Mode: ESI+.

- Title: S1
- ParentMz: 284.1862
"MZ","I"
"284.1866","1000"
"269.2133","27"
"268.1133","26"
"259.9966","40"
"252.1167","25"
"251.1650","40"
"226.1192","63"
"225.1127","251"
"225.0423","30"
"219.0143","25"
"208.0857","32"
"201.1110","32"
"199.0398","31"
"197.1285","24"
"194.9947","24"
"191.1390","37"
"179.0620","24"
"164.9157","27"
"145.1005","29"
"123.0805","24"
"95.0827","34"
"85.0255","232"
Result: Ion formula probably C15H26NO4+. Observed at 159 s.

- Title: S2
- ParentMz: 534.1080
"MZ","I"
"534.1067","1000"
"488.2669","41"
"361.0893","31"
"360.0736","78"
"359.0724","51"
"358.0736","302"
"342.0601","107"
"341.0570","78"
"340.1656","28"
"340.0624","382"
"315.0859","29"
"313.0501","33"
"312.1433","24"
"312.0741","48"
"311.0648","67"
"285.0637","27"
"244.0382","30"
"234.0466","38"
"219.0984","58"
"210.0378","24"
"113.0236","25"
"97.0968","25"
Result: Ranked ion formulas (unconfirmed): C24H24NO11S+ (93% of fragment height). Neutral losses: C6H8O6 to 358.0736. Low-mass fragments fit 113.0236 C5H5O3+. Observed at 161 s.

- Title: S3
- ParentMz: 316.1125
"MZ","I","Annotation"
"316.1116","325","C16H18N3O2S+ (precursor)"
"314.2713","144",""
"314.0938","118",""
"296.1675","45",""
"283.1286","52",""
"282.1281","69",""
"263.0674","52",""
"238.1009","50",""
"223.0109","69",""
"214.9775","49",""
"210.0100","50",""
"189.1333","58",""
"182.0651","43",""
"168.0476","230","C8H10NOS+ (C8H8N2O lost)"
"159.0800","49","C11H11O+ (C5H7N3OS lost)"
"150.0485","75",""
"149.0589","1000","C9H9O2+ (C7H9N3S lost)"
"138.0817","45",""
"138.0309","54",""
"108.0825","108",""
"105.0301","49",""
"85.0218","49",""
Result: Ion C16H18N3O2S+, likely [M+H]+ of C16H17N3O2S; structure open. This scan alone may not settle the call. Observed at 162 s.
Candidates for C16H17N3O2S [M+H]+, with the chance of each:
- 0.30 Omeprazole 4-desmethylthioether, COc1ccc2nc(SCc3[nH]cc(C)c(=O)c3C)[nH]c2c1
- 0.70 not listed

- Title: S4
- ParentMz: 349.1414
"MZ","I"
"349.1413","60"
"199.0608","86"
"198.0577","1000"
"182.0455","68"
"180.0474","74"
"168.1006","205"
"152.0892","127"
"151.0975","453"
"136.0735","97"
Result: Ion formula probably C20H22NaO4+. This ion alone may not settle the call. Some main peaks are unassigned, so the spectrum may be mixed. Observed at 163 s.

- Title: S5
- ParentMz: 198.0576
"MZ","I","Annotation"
"198.0579","1000","C9H12NO2S+ (precursor)"
"182.0476","28",""
"181.0573","125",""
"180.0471","322","C9H10NOS+ (H2O lost)"
"174.9719","17",""
"167.0731","44",""
"166.0672","122",""
"166.0326","40","C8H8NOS+ (CH4O lost)"
"165.0250","40",""
"152.0531","23","C8H10NS+ (CH2O2 lost)"
"151.0779","33",""
"150.0897","83","C9H12NO+ (OS lost)"
"136.0573","14",""
"135.0786","14","C9H11O+ (HNOS lost)"
Result: Ion formula probably C9H12NO2S+. Observed at 163 s.

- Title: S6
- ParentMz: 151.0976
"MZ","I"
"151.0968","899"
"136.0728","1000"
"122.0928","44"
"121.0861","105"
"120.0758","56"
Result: Ion formula probably C7H11N4+. Observed at 164 s.

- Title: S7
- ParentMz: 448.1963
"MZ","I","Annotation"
"448.1969","734","C23H30NO8+ (precursor)"
"273.1666","146",""
"273.0736","46","C15H13O5+ (C8H17NO3 lost)"
"272.1646","1000","C17H22NO2+ (C6H8O6 lost)"
"271.0606","69","C15H11O5+ (C8H19NO3 lost)"
Result: Ion formula probably C23H30NO8+. This scan alone may not settle the call. Observed at 167 s.

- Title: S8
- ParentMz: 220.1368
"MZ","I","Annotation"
"220.1406","156",""
"213.0761","54",""
"205.0725","66",""
"205.0350","105",""
"204.1072","78",""
"203.1102","1000","C10H19O2S+ (NH3 lost)"
"198.9960","48",""
"196.1332","108",""
"154.9701","72",""
"143.1045","165","C8H15O2+ (C2H7NS lost)"
"126.0980","60",""
"125.0948","504","C8H13O+ (C2H9NOS lost)"
Result: Ion formula probably C10H22NO2S+. This ion alone may not settle the call. Observed at 168 s.

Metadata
Species: Homo sapiens
Instrument: maXis
Sample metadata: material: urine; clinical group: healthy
Dataset: DrugMetabolism
Tags: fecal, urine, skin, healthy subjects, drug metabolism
